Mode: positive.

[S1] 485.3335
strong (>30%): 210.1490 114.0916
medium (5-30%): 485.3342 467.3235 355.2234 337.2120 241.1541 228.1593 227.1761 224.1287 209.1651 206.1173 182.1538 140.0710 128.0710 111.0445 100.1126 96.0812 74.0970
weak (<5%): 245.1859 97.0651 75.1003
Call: Ion C24H45N4O6+, likely [M+H]+ of C24H44N4O6; structure open. This scan alone may not settle the call. Retention 229 s.
Assigned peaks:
  74.0970 C4H12N+
  96.0812 C6H10N+
  97.0651 C6H9O+
  100.1126 C6H14N+
  111.0445 C6H7O2+
  114.0916 C6H12NO+
  128.0710 C6H10NO2+
  140.0710 C7H10NO2+
  182.1538 C11H20NO+
  206.1173 C12H16NO2+
  209.1651 C12H21N2O+
  210.1490 C12H20NO2+
  224.1287 C12H18NO3+
  227.1761 C12H23N2O2+
  228.1593 C12H22NO3+
  245.1859 C12H25N2O3+
  355.2234 C18H31N2O5+
  467.3235 C24H43N4O5+ (H2O lost)
  485.3342 precursor

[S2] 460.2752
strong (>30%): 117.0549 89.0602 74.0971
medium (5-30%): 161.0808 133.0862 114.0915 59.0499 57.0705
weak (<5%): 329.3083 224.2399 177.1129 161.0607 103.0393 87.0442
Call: Ion formula probably C19H42NO11+. Retention 230 s.
Assigned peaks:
  57.0705 C4H9+
  59.0499 C3H7O+
  87.0442 C4H7O2+
  89.0602 C4H9O2+
  117.0549 C5H9O3+
  133.0862 C6H13O3+
  161.0808 C7H13O4+
  177.1129 C8H17O4+

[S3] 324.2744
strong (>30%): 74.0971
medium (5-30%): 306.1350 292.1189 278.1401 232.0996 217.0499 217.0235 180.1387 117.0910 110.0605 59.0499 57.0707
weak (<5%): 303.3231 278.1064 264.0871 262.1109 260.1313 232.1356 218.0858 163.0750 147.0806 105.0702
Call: Ion formula probably C16H38NO5+. Retention 231 s.
Assigned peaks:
  57.0707 C4H9+
  59.0499 C3H7O+
  105.0702 C8H9+
  117.0910 C6H13O2+

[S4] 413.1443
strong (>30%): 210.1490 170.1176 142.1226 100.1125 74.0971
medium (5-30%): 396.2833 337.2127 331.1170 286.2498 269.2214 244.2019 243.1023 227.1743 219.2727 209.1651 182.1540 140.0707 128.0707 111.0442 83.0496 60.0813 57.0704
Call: The ion is C19H25O10+. This scan alone may not settle the call. Much of the strong signal is not assigned to this ion. Retention 231 s.

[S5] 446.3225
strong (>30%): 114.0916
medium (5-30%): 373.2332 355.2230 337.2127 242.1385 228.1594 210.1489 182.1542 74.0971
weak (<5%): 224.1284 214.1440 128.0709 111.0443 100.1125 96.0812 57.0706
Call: [M+NH4]+ of C22H40N2O6; a weak lead is O=C(O)CCCCCC(=O)NCCCCCCCCNC(=O)CCCCCC(=O)O or something close to it. Class: Fatty Acyls. Retention 231 s.
Assigned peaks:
  74.0971 C4H12N+
  114.0916 C6H12NO+
  182.1542 C11H20NO+
  210.1489 C12H20NO2+
  224.1284 C12H18NO3+
  228.1594 C12H22NO3+
  242.1385 C12H20NO4+

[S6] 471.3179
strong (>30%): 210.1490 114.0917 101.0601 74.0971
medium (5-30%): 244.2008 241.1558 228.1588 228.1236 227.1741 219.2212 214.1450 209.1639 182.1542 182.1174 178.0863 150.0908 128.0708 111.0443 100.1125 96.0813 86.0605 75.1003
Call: Low-mass fragments fit 128.0708 C6H10NO2+, 114.0917 C6H12NO+, 111.0443 C6H7O2+, 101.0601 C5H9O2+, 100.1125 C6H14N+, 96.0813 C6H10N+, 86.0605 C4H8NO+, 74.0971 C4H12N+. Candidate ion formulas, none certain: C23H43N4O6+, score 0.09. Retention 233 s.

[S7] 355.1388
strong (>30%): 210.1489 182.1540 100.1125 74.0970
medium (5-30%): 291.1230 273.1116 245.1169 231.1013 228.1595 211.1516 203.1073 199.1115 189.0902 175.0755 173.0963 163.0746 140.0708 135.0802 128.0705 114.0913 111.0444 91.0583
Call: Ion formula probably C17H23O8+. This scan alone may not settle the call. Much of the strong signal is not assigned to this ion. Retention 233 s.

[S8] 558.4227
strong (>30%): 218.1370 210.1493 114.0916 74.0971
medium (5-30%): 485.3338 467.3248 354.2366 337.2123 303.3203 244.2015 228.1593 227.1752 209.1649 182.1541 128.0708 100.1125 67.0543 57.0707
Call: Low-mass fragments fit 128.0708 C6H10NO2+, 114.0916 C6H12NO+, 100.1125 C6H14N+, 74.0971 C4H12N+, 67.0543 C5H7+. Retention 235 s.

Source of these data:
Source given for the study: environmental samples
Mass spectrometer: Q Exactive HF
Preparation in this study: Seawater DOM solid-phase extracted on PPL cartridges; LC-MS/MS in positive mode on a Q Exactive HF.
This injection: extract: PPL solid-phase extraction; method: LC-MS/MS positive mode, Q Exactive HF; material: seawater dissolved organic matter; setting: incubation experiment E3
Study: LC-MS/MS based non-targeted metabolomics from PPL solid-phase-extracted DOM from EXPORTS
